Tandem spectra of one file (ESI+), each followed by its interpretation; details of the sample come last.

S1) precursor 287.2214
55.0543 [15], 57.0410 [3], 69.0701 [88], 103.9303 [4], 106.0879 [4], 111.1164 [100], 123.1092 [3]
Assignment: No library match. Formula: undetermined. By mass alone: 111.1164 C8H15+, 69.0701 C5H9+, 55.0543 C4H7+. Retention time: 861 s.

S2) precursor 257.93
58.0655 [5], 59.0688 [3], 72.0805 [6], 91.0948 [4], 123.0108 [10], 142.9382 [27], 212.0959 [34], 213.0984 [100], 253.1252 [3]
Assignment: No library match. Formula: undetermined. Retention time: 860 s.

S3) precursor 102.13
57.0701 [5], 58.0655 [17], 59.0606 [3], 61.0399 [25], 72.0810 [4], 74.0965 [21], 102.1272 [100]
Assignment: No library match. Formula: undetermined. By mass alone: 58.0655 C3H8N+. Retention time: 861 s.

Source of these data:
Organism or sample type: Homo sapiens
Instrument: Q Exactive
Study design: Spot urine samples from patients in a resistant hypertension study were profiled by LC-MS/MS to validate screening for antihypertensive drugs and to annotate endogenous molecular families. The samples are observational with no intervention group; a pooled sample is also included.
Sample: method: pHILIC, Q Exactive, positive mode MS/MS; clinical group: resistant hypertension patients; material: urine; extract: chloroform/methanol/water (1:3:1); smoking: NonSmoker
Dataset: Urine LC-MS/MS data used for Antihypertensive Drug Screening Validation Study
